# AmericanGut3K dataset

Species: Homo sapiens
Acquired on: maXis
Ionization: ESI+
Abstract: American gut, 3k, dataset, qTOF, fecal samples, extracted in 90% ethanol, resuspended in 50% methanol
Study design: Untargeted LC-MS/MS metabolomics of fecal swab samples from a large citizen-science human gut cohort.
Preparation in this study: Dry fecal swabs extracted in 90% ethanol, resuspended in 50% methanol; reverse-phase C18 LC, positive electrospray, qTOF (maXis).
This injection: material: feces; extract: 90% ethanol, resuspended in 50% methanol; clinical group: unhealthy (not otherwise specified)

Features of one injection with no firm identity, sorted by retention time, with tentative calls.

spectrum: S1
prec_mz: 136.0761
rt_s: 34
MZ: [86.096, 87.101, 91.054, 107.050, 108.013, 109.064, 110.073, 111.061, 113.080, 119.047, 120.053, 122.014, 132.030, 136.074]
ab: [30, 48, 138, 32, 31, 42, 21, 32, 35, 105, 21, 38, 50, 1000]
The ion is C8H10NO+. Possibly formed in the source.

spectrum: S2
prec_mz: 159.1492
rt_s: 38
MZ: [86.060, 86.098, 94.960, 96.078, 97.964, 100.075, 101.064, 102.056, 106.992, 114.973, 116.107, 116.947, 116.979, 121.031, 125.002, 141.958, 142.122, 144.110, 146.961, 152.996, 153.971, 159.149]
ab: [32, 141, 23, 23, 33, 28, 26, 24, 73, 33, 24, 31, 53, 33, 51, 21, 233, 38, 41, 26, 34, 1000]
C8H19N2O+; most likely C8H18N2O as [M+H]+. No structure assigned.

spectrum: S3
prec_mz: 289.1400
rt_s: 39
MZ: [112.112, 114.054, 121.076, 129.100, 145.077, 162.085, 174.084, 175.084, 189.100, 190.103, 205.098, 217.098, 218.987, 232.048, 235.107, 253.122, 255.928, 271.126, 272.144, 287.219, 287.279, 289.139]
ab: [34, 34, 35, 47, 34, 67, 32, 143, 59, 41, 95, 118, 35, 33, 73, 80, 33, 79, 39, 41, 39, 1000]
Ion formula probably C12H21N2O6+.

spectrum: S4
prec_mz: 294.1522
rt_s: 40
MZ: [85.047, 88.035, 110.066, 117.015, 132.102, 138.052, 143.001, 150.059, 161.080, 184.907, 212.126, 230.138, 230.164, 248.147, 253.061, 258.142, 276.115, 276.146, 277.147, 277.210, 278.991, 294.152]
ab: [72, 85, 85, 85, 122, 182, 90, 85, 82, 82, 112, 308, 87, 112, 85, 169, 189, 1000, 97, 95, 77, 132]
Losses from the precursor: CH2O2 to 248.147.

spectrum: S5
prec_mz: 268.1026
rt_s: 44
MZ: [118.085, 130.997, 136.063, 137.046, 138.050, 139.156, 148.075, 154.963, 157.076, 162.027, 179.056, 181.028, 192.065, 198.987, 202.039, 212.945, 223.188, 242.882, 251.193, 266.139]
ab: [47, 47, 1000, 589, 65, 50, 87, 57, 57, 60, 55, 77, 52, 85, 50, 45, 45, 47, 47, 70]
Likely Adenosine, Nc1ncnc2c1ncn2C1OC(CO)C(O)C1O (C10H13N5O4, [M+H]+). Class: Purine nucleosides. (p = 0.76).
Fragment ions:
- m/z 179.056 C7H7N4O2+ (C3H7NO2 lost)
- m/z 137.046 C5H5N4O+ (C5H9NO3 lost)
- m/z 136.063 C7H8N2O+•
Possible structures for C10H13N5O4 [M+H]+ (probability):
- Adenosine, Nc1ncnc2c1ncn2C1OC(CO)C(O)C1O, p=76%
- none of these, p=24%

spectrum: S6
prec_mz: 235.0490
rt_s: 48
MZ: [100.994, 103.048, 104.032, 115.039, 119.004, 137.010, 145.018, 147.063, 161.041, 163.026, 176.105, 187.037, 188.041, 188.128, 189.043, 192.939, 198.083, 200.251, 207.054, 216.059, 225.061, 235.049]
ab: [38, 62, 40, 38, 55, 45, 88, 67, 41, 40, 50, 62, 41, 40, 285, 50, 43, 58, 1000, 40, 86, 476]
Reads as metal adduct ion. (p = 0.86)

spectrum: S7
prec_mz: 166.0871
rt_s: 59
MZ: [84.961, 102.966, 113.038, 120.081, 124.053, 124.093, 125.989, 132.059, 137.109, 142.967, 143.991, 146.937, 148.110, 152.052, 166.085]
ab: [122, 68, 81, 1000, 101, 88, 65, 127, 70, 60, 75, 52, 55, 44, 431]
Losses from the precursor: CH2O2 to 120.081. Fragments with one fitting formula: 120.081 C8H10N+. Formula candidates: C9H12NO2+ (28% of fragment height).

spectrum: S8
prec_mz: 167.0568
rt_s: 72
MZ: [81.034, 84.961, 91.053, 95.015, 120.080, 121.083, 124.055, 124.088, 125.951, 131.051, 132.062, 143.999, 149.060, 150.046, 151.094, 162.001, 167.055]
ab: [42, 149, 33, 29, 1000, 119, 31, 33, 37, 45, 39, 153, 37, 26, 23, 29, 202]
Ion formula probably C6H7N4O2+. Much of the strong signal is not assigned to this ion.

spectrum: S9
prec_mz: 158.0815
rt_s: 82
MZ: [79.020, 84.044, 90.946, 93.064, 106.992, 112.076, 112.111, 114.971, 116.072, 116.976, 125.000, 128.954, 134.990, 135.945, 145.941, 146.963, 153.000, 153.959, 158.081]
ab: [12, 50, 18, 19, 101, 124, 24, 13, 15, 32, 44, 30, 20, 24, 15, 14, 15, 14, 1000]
Ion formula probably C7H12NO3+. A better scan would help confirm this.

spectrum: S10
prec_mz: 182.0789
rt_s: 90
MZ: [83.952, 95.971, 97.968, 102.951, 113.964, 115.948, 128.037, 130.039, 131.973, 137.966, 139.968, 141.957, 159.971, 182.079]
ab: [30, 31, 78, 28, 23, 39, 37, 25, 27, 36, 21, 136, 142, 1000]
Reads as inorganic or metal-containing ion. (p = 0.80)

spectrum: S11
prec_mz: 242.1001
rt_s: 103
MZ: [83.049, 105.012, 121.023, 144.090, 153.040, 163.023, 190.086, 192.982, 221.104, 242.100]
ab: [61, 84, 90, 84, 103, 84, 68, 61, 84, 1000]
The ion is C9H17NNaO5+. This ion alone may not settle the call.

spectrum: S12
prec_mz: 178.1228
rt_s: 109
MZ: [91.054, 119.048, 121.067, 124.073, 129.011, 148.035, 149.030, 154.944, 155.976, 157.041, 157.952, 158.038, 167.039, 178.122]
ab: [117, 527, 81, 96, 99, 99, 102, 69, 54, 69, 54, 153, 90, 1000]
The ion is C11H16NO+.

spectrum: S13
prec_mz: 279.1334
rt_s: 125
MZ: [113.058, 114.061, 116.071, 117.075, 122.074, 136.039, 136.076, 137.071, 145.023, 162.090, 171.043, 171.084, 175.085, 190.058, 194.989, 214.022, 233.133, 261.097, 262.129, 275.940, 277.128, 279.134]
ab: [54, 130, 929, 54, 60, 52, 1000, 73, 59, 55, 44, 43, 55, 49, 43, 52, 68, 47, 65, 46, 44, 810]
Tentatively tyrosyl-proline, NC(Cc1ccc(O)cc1)C(=O)N1CCCC1C(=O)O or a related isomer (C14H18N2O4, [M+H]+). (p = 0.58).
Fragment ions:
- m/z 279.134 C14H19N2O4+ (precursor)
- m/z 175.085 C10H11N2O+ (C4H8O3 lost)
- m/z 171.043 C11H7O2+ (C3H12N2O2 lost)
- m/z 162.090 C10H12NO+ (C4H7NO3 lost)
- m/z 137.071 C7H9N2O+ (C7H10O3 lost)
- m/z 136.076 C8H10NO+ (C6H9NO3 lost)
- m/z 136.039 C7H6NO2+ (C7H13NO2 lost)
- m/z 116.071 C5H10NO2+ (C9H9NO2 lost)
Possible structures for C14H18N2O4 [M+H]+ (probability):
- tyrosyl-proline, NC(Cc1ccc(O)cc1)C(=O)N1CCCC1C(=O)O, p=43%
- none of these, p=57%

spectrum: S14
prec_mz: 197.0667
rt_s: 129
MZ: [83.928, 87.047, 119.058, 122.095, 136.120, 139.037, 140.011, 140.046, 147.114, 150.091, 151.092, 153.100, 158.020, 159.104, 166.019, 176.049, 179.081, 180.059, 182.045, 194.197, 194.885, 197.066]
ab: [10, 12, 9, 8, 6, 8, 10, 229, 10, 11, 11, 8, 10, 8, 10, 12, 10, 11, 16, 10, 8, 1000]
Tentatively 1,7-dimethyluric acid, Cn1c(=O)[nH]c2[nH]c(=O)n(C)c2c1=O or a related isomer (C7H8N4O3, [M+H]+). Class: Imidazopyrimidines. (p = 0.60).
Fragment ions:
- m/z 197.066 C7H9N4O3+ (precursor)
- m/z 140.046 C5H6N3O2+ (C2H3NO lost)
Possible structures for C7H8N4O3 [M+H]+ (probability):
- 1,7-dimethyluric acid, Cn1c(=O)[nH]c2[nH]c(=O)n(C)c2c1=O, p=39%
- 1,9-dimethyluric acid, Cn1c(=O)[nH]c2c([nH]c(=O)n2C)c1=O, p=17%
- none of these, p=44%

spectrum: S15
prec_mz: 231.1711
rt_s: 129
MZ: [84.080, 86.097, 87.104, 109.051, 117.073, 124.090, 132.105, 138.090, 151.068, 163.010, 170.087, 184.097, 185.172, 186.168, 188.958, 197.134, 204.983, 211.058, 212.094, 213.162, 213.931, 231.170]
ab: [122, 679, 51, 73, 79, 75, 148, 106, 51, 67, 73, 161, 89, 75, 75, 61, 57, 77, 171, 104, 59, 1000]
Ion formula probably C11H23N2O3+.

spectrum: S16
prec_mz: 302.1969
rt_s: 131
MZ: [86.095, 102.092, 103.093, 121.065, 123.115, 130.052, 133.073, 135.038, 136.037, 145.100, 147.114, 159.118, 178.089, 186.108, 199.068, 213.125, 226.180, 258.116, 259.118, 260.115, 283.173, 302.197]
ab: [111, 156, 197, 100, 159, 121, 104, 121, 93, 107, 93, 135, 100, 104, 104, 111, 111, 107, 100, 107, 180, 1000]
Ion formula probably C15H28NO5+. A better scan would help confirm this.

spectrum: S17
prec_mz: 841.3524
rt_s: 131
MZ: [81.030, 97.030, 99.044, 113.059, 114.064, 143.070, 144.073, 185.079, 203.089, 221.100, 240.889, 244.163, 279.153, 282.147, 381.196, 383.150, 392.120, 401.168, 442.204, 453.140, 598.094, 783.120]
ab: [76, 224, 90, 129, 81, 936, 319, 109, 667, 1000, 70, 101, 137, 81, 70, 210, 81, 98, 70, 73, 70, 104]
Ion formula probably C33H61O24+. A better scan would help confirm this.

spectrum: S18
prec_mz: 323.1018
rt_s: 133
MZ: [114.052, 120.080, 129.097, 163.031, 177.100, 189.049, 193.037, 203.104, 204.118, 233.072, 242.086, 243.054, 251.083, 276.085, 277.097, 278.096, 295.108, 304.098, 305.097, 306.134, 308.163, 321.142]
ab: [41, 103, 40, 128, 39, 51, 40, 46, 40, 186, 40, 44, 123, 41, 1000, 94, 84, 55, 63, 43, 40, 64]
Ion formula probably C18H15N2O4+. (p = 0.56).
Fragment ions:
- m/z 295.108 C17H15N2O3+ (CO lost)
- m/z 277.097 C17H13N2O2+ (CH2O2 lost)
- m/z 120.080 C8H10N+

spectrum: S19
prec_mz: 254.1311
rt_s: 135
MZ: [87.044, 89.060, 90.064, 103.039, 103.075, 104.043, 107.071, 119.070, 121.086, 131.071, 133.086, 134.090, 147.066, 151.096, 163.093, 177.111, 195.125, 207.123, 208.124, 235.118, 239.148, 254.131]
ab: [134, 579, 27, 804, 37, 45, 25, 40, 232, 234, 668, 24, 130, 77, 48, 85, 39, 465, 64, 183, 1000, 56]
Unassigned.

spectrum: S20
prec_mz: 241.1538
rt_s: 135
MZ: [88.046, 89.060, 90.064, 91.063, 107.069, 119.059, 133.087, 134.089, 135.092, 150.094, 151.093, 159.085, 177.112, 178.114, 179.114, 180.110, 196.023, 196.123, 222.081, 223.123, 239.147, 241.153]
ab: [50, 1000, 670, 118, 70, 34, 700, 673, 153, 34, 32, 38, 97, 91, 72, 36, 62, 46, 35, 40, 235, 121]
Fragments with one fitting formula: 107.069 C4H11O3+, 89.060 C4H9O2+.

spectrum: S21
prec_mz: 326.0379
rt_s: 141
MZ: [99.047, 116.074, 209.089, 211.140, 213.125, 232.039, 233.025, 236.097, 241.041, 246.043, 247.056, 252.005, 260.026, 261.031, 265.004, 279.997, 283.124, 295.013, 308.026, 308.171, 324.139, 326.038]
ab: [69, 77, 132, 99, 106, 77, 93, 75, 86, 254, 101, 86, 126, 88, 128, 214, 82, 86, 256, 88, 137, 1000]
Likely Urothion, CSc1c(C(O)CO)sc2nc3nc(N)[nH]c(=O)c3nc12 (C11H11N5O3S2, [M+H]+).

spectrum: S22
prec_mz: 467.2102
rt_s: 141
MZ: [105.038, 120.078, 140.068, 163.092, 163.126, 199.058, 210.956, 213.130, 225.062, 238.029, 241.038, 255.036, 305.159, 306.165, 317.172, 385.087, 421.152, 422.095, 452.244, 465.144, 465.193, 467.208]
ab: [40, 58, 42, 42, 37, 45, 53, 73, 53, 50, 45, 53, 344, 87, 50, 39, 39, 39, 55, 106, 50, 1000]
Ion formula probably C18H36NaO12+. A better scan would help confirm this.
